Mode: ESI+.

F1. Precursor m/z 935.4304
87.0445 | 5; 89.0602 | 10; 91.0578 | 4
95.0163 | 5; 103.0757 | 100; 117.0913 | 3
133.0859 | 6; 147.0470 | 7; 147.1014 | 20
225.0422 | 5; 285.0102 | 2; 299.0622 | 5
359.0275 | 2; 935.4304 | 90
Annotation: Fragments with one fitting formula: 103.0757 C5H11O2+, 89.0602 C4H9O2+. No formula scored well. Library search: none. Retention time: 9.7 min.

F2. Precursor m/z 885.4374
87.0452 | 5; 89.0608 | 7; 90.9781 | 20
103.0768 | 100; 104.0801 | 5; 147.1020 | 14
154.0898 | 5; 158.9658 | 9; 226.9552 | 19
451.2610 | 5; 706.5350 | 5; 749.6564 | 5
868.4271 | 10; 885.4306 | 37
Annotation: Fragments with one fitting formula: 147.1020 C7H15O3+, 89.0608 C4H9O2+. No formula scored well. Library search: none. Retention time: 10.9 min.

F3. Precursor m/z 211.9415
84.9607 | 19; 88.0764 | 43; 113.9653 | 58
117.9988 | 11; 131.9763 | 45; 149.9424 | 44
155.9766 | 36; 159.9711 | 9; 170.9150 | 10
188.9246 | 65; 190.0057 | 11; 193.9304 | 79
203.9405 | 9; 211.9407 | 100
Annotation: Likely inorganic or metal-containing ion. Retention time: 11.4 min.

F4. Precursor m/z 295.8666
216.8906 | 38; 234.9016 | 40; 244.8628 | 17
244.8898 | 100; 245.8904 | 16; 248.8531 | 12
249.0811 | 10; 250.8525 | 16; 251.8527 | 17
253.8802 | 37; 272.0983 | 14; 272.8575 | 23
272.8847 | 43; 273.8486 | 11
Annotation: Likely inorganic or metal-containing ion. Retention time: 11.4 min.

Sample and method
Organism: Homo sapiens
Mass spectrometer: Q Exactive
Preparation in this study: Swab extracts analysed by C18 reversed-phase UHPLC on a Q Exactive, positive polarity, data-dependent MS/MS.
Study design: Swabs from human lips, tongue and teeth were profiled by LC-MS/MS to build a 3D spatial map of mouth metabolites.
Method: C18 RP-UHPLC, Q Exactive, positive mode
Material: mouth swab
Data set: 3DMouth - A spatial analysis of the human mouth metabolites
